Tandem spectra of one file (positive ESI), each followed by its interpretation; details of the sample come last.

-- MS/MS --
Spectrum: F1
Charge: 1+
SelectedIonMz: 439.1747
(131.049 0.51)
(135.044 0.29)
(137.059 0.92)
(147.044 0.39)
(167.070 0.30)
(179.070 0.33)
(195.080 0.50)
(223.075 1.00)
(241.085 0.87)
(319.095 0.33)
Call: Ion C25H27O7+, likely [M+H]+ of C25H26O7; structure open. Eluted at 10.0 min.
Peaks:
319.095 = C20H15O4+
241.085 = C15H13O3+
223.075 = C15H11O2+
195.080 = C14H11O+
179.070 = C10H11O3+
167.070 = C9H11O3+
147.044 = C9H7O2+
137.059 = C8H9O2+
135.044 = C8H7O2+
131.049 = C9H7O+

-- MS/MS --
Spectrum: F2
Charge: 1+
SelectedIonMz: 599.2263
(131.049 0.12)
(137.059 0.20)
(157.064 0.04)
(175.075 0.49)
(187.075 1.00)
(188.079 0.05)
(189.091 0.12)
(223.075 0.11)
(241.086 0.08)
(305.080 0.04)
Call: Formula candidates: C23H39N2O16+ (100% of fragment height). Eluted at 10.0 min.

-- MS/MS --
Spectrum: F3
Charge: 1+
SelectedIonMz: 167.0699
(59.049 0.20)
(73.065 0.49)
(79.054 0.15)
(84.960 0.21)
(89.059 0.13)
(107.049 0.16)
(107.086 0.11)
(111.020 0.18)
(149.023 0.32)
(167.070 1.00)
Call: Ion C9H11O3+, likely [M+H]+ of C9H10O3; structure open. Eluted at 10.0 min.

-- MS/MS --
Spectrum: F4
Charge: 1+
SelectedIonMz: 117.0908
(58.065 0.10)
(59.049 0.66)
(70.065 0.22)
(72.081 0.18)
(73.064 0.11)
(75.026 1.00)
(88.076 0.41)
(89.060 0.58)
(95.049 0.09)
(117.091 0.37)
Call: Possibly a dimer of the ion at 59.049. Precursor loses C2H4 to 89.060. By mass alone: 89.060 C4H9O2+, 88.076 C4H10NO+, 72.081 C4H10N+, 70.065 C4H8N+, 59.049 C3H7O+, 58.065 C3H8N+. Commonly read as 89.060 (polyethylene glycol unit), 70.065 (proline immonium), though other structures fit. Eluted at 10.1 min.

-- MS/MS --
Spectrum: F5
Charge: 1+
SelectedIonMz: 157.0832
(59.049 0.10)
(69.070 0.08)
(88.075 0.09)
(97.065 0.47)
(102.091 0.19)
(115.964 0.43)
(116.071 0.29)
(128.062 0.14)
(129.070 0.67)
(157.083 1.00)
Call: By mass alone: 116.071 C5H10NO2+, 88.075 C4H10NO+, 59.049 C3H7O+. Eluted at 10.1 min.

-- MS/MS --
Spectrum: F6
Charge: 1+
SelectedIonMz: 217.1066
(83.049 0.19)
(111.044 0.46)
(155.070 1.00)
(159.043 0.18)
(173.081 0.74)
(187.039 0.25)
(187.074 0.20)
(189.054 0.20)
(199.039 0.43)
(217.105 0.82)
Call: Tentative composition C9H14N4NaO+. Eluted at 10.1 min.

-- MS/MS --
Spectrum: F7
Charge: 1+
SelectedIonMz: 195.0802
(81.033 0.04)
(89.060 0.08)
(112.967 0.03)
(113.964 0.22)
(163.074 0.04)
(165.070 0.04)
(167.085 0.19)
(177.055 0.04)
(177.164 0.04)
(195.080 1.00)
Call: Ion C14H11O+, likely [M+H]+ of C14H10O; structure open. Eluted at 10.2 min.

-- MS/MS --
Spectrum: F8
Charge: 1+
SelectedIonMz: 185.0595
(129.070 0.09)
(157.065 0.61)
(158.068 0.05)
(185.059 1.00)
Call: Ion C12H9O2+, likely [M+H]+ of C12H8O2; structure open. Eluted at 10.2 min.
Peaks:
185.059 = precursor
157.065 = C11H9O+ loss of CO
129.070 = C10H9+ loss of C2O2

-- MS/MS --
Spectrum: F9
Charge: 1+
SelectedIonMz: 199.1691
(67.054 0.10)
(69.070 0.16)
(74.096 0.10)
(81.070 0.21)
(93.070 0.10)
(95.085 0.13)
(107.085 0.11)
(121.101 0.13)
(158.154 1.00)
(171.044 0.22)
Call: Ion C12H23O2+, likely [M+H]+ of C12H22O2; structure open. Eluted at 10.2 min.

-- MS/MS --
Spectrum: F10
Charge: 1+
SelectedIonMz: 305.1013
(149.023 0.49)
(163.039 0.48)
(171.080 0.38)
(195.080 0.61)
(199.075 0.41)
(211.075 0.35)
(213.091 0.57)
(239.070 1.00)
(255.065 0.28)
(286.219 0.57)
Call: Tentative composition C16H17O6+. Eluted at 10.2 min.
Peaks:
255.065 = C15H11O4+ loss of CH6O2
239.070 = C15H11O3+ loss of CH6O3
213.091 = C14H13O2+ loss of C2H4O4
211.075 = C14H11O2+ loss of C2H6O4
199.075 = C13H11O2+
195.080 = C14H11O+
171.080 = C12H11O+
163.039 = C9H7O3+
149.023 = C8H5O3+

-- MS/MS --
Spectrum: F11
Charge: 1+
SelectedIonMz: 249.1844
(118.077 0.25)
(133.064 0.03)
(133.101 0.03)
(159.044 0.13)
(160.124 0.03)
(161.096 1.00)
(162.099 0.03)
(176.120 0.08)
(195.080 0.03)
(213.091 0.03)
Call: Ion C16H25O2+, likely [M+H]+ of C16H24O2; structure open. Eluted at 10.2 min.
Peaks:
161.096 = C11H13O+ loss of C5H12O

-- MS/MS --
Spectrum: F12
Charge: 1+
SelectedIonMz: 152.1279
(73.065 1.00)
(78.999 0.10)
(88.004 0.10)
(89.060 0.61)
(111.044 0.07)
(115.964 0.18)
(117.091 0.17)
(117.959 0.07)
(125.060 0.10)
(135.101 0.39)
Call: Tentatively 2-(2-Ethoxyethoxy)ethanol, CCOCCOCCO (C6H14O3, [M+NH4]+). Likely class: Organooxygen compounds. Eluted at 10.2 min.
Peaks:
135.101 = C6H15O3+ loss of NH3
117.091 = C6H13O2+ loss of H2O + NH3
89.060 = C4H9O2+ loss of C2H9NO
73.065 = C4H9O+ loss of C2H9NO2
Candidates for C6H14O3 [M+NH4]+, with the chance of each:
2-(2-Ethoxyethoxy)ethanol, CCOCCOCCO: 0.57
other: 0.43

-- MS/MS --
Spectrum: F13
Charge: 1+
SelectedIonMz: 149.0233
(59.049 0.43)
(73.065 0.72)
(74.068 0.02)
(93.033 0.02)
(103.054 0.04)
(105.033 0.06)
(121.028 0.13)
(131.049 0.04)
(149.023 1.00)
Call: Tentative composition C8H5O3+. This scan alone may not settle the call. Eluted at 10.2 min.

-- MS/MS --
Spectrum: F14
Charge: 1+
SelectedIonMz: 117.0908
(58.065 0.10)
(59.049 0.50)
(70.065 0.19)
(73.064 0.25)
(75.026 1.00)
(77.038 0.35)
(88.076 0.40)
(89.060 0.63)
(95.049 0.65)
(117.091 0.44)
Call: Precursor loses C2H4 to 89.060. By mass alone: 89.060 C4H9O2+, 88.076 C4H10NO+, 70.065 C4H8N+, 59.049 C3H7O+, 58.065 C3H8N+. Commonly read as 89.060 (polyethylene glycol unit), 70.065 (proline immonium), though other structures fit. Eluted at 10.3 min.

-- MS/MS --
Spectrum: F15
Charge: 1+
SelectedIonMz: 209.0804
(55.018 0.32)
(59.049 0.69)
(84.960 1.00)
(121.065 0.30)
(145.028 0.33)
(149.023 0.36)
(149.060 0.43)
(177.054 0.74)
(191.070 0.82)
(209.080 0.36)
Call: Ion formula C11H13O4+; adduct and structure open. Eluted at 10.3 min.
Peaks:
209.080 = precursor
191.070 = C11H11O3+ loss of H2O
177.054 = C10H9O3+ loss of CH4O
149.060 = C9H9O2+ loss of C2H4O2
149.023 = C8H5O3+ loss of C3H8O
145.028 = C9H5O2+ loss of C2H8O2
121.065 = C8H9O+ loss of C3H4O3
59.049 = C3H7O+
55.018 = C3H3O+
Candidates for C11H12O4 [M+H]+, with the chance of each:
Sinapaldehyde, COc1cc(C=CC=O)cc(OC)c1O: 0.19
Methyl ferulate, COC(=O)C=Cc1ccc(O)c(OC)c1: 0.06
other: 0.75

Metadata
Organisms in the study include: Bacteria, Fungi
Instrument: Q Exactive Plus
Extract: 50% methanol soak
Material: wood shavings extract
Method: reverse phase LC-MS/MS, Q Exactive Plus
Dataset: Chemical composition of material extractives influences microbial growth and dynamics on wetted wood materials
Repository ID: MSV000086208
